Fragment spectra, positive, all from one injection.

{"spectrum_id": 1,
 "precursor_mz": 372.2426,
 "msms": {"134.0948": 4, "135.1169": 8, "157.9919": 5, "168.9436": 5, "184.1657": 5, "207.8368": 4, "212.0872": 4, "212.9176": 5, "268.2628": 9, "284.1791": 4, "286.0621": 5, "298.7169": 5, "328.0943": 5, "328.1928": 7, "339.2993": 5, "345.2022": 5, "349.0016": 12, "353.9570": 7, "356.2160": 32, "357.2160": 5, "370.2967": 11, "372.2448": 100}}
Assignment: The ion is C25H30N3+. A better scan would help confirm this. Observed at 321 s.

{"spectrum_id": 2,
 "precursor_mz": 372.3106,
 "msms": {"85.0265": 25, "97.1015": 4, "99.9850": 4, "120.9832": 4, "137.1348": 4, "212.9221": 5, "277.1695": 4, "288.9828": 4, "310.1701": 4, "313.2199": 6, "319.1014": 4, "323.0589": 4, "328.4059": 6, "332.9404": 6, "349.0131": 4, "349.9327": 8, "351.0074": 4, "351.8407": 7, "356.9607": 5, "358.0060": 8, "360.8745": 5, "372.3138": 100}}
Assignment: The ion is C21H42NO4+. A better scan would help confirm this. Observed at 349 s.

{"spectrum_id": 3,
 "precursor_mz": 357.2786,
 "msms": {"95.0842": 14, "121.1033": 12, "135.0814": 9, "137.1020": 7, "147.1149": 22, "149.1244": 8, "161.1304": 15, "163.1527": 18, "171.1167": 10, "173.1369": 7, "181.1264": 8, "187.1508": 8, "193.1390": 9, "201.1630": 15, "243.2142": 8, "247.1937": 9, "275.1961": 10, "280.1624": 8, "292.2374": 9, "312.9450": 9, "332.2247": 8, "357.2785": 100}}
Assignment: Best ion formula, uncertain: C24H37O2+. Observed at 313 s.

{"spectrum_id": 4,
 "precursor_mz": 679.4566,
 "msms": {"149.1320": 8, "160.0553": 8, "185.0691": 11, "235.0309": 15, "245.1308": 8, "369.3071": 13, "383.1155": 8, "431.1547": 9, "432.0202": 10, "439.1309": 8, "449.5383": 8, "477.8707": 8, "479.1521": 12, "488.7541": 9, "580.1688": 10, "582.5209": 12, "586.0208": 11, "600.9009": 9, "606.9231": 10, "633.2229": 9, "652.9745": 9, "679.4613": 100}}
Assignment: Best ion formula, uncertain: C33H68NaO12+. This ion alone may not settle the call. Observed at 307 s.

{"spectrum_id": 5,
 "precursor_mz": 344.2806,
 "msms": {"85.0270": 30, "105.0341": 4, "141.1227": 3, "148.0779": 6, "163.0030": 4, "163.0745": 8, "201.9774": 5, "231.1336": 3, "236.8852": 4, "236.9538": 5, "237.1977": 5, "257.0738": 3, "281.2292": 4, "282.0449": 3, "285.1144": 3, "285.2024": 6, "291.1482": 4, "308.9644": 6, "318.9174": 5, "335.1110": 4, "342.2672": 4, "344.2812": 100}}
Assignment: Best ion formula, uncertain: C19H38NO4+. Observed at 298 s.

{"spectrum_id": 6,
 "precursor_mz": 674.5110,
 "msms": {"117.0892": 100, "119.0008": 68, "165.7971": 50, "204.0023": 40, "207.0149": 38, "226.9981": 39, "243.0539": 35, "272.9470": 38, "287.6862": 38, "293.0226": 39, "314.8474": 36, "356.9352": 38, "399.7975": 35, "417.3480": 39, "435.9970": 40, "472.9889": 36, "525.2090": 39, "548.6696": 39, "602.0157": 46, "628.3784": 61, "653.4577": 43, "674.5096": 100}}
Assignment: Best ion formula, uncertain: C33H72NO12+. A better scan would help confirm this. Much of the strong signal is not assigned to this ion. Observed at 310 s.

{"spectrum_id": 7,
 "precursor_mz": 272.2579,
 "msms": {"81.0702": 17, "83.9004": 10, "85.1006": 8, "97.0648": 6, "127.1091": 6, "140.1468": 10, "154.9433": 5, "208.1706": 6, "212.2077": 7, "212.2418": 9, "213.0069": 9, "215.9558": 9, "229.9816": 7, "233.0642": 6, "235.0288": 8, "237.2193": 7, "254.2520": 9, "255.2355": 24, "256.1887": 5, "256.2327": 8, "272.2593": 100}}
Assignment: The ion is C16H34NO2+. Observed at 356 s.

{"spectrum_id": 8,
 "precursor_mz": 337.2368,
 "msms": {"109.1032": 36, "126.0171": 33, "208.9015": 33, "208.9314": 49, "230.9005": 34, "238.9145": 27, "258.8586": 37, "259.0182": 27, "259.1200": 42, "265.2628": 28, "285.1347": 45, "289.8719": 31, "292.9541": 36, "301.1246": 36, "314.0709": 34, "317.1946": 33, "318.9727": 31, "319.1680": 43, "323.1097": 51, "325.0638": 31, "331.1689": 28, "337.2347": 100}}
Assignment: Best ion formula, uncertain: C20H33O4+. A better scan would help confirm this. Observed at 307 s.

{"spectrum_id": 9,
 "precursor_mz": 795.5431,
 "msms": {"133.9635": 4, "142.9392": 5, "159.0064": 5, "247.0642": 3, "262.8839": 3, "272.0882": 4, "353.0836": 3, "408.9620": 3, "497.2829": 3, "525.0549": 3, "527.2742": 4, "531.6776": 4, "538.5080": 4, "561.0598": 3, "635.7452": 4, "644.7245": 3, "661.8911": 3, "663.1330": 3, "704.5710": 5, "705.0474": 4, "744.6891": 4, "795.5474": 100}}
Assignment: Best ion formula, uncertain: C39H80NaO14+. This ion alone may not settle the call. Observed at 341 s.

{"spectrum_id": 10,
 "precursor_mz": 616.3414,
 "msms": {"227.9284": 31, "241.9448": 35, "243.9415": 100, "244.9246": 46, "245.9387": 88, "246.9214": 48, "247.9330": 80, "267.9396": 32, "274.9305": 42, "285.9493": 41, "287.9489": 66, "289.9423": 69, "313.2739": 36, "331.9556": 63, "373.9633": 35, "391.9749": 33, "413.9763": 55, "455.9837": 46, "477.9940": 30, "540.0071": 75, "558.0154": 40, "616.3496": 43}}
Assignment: Best ion formula, uncertain: C27H55NO12P+. A better scan would help confirm this. Much of the strong signal is not assigned to this ion. Observed at 336 s.

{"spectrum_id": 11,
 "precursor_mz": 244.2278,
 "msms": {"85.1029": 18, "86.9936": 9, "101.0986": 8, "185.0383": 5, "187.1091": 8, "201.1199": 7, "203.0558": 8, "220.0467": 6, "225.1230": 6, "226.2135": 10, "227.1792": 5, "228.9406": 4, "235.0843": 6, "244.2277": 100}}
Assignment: Best ion formula, uncertain: C14H30NO2+. Observed at 312 s.

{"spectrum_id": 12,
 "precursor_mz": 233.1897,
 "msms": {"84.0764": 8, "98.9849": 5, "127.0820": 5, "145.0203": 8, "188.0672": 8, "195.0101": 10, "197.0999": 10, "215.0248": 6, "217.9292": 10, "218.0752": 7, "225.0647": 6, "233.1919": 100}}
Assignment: Best ion formula, uncertain: C16H25O+. A better scan would help confirm this. Observed at 319 s.

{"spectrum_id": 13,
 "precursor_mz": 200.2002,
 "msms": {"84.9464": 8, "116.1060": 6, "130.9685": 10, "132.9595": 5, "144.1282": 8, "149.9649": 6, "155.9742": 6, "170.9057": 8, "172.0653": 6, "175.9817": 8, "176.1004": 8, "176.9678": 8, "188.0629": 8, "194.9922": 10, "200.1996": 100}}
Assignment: Best ion formula, uncertain: C12H26NO+. A better scan would help confirm this. Observed at 329 s.

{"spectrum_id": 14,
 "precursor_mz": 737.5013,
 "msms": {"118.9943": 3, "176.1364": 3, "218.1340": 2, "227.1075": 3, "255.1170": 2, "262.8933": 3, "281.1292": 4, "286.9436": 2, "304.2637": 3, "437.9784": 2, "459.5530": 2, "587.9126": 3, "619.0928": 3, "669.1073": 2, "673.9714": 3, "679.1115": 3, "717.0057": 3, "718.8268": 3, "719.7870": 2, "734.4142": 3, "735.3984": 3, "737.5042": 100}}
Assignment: The ion is C36H74NaO13+. This ion alone may not settle the call. Observed at 326 s.

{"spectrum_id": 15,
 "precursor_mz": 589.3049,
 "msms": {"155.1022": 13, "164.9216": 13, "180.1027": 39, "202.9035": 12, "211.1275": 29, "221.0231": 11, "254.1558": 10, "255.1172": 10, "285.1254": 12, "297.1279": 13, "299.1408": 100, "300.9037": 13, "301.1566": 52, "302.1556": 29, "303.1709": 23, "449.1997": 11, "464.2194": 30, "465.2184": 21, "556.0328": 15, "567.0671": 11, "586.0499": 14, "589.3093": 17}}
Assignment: Best ion formula, uncertain: C33H41N4O6+. A better scan would help confirm this. Observed at 356 s.
Chance of each structure for C33H40N4O6 [M+H]+: 0.23 C=CC1=C(C)C(CC2=NC(=Cc3[nH]c(CC4NC(=O)C(C)=C4CC)c(C)c3CCC(=O)O)C(CCC(=O)O)=C2C)NC1=O | 0.77 something else
Fragment ions: 180.1027 C10H14NO2+ | 211.1275 C7H19N2O5+ | 254.1558 C17H20NO+ | 255.1172 C20H15+ | 297.1279 C22H17O+ | 302.1556 C21H20NO+ | 303.1709 C17H23N2O3+ | 465.2184 C30H29N2O3+ (C3H12N2O3 lost) | 589.3093 precursor

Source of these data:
Organism: Homo sapiens
Instrument: impact
Sample: time: day 12; extract: ethanol-water (9:1); material: feces; method: C18 reverse phase, ESI positive, Maxis Impact HD; clinical group: healthy
Project: Malawi Legume Study
